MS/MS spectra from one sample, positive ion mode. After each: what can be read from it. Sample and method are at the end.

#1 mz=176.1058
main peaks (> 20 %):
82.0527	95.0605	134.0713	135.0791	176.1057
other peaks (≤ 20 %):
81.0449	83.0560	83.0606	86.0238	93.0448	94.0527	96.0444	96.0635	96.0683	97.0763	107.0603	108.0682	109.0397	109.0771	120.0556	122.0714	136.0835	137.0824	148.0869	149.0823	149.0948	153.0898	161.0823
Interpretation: Not annotated. Eluted at 9.7 min.

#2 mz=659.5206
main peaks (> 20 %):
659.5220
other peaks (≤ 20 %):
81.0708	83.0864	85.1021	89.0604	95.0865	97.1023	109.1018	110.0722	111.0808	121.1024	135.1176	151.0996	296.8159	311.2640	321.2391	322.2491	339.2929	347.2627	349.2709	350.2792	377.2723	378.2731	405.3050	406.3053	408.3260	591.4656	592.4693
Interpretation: C39H72NaO6+; most likely C39H72O6 as [M+Na]+. No structure assigned. A better scan would help confirm this. Confidence 0.78. Eluted at 9.7 min.
Annotated peaks: 81.0708 C6H9+; 83.0864 C6H11+; 85.1021 C6H13+; 95.0865 C7H11+; 109.1018 C8H13+; 111.0808 C7H11O+; 135.1176 C10H15+; 321.2391 C18H34NaO3+; 349.2709 C20H38NaO3+; 659.5220 precursor
Candidates for C39H72O6 [M+Na]+, with the chance of each: CCCCCCC(O)CC=CCCCCCCCC(=O)OCCCOC(=O)CCCCCCCC=CCC(O)CCCCCC 0.09; CCCCCCCCC1OC1CCCCCCCC(=O)OCC(C)OC(=O)CCCCCCCC1OC1CCCCCCCC 0.04; none of these 0.87

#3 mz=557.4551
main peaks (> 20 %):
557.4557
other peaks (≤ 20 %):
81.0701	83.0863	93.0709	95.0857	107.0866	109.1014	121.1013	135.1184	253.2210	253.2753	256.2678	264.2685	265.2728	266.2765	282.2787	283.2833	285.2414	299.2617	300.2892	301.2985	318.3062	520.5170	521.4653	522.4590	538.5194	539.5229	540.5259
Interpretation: Tentative composition C36H61O4+. The call may need more than this one scan. Eluted at 9.7 min.

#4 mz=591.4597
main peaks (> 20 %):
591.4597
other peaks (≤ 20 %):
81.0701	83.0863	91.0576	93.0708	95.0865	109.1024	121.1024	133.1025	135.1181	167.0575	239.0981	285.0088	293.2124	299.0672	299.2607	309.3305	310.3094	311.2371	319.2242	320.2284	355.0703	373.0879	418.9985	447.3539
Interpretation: Tentative composition C34H64NaO6+. A better scan would help confirm this. Eluted at 9.7 min.

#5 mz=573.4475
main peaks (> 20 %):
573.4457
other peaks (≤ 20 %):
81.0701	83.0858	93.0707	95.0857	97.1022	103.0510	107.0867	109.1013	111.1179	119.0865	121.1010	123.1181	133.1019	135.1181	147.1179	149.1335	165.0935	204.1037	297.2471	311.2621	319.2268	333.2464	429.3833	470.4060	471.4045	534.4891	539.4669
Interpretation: C34H62NaO5+; most likely C34H62O5 as [M+Na]+. No structure assigned. Confidence 0.91. Eluted at 9.7 min.
Annotated peaks: 81.0701 C6H9+; 83.0858 C6H11+; 93.0707 C7H9+; 95.0857 C7H11+; 97.1022 C7H13+; 109.1013 C8H13+; 111.1179 C8H15+; 119.0865 C9H11+; 133.1019 C10H13+; 147.1179 C11H15+; 149.1335 C11H17+; 319.2268 C20H31O3+; 471.4045 C28H55O5+ loss of C6H7Na; 573.4457 precursor

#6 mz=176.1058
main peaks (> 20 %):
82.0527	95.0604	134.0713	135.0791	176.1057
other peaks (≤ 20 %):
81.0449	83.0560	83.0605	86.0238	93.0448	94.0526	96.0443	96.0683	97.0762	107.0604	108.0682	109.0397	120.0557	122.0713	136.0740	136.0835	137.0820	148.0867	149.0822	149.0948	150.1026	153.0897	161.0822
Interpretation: No annotation. Eluted at 9.8 min.

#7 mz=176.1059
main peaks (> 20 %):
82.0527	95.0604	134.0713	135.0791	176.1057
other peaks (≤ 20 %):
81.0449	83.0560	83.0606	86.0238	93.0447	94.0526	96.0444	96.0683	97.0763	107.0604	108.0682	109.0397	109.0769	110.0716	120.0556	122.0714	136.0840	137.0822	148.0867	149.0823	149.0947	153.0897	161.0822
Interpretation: Not annotated. Eluted at 9.9 min.

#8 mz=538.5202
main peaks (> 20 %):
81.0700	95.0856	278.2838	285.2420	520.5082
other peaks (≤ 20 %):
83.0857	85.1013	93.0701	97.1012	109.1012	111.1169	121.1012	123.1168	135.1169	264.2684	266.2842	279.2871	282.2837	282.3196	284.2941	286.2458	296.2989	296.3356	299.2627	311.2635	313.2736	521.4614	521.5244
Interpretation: C34H68NO3+; most likely C34H67NO3 as [M+H]+. No structure assigned. Confidence 0.98. Eluted at 9.9 min.
Annotated peaks: 81.0700 C6H9+; 83.0857 C6H11+; 85.1013 C6H13+; 93.0701 C7H9+; 95.0856 C7H11+; 97.1012 C7H13+; 109.1012 C8H13+; 111.1169 C8H15+; 135.1169 C10H15+; 264.2684 C18H34N+; 266.2842 C18H36N+; 278.2838 C19H36N+; 284.2941 C18H38NO+; 285.2420 C17H33O3+; 313.2736 C19H37O3+; 520.5082 C34H66NO2+ loss of H2O

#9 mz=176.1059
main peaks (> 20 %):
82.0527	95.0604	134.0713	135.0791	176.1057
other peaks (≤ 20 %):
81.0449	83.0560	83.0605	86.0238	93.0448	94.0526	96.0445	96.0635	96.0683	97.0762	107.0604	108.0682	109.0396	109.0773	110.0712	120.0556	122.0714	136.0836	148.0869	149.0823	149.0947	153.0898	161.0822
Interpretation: No confident match or formula. Eluted at 9.9 min.

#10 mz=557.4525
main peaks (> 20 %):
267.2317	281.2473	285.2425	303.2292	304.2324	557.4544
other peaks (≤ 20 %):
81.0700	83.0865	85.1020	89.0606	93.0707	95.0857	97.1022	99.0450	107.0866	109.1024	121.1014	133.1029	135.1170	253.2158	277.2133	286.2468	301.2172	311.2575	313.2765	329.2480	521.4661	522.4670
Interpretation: Small ions: 135.1170 C10H15+, 107.0866 C8H11+, 99.0450 C5H7O2+, 97.1022 C7H13+, 95.0857 C7H11+, 93.0707 C7H9+, 89.0606 C4H9O2+, 85.1020 C6H13+, 83.0865 C6H11+, 81.0700 C6H9+. Eluted at 10.0 min.

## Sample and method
The study covers: Homo sapiens, Propionibacterium acnes
Acquired on: Q Exactive
Preparation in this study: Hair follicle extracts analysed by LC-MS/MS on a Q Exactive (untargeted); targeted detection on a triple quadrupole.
Project: hair follicles propimycin detection
Accession: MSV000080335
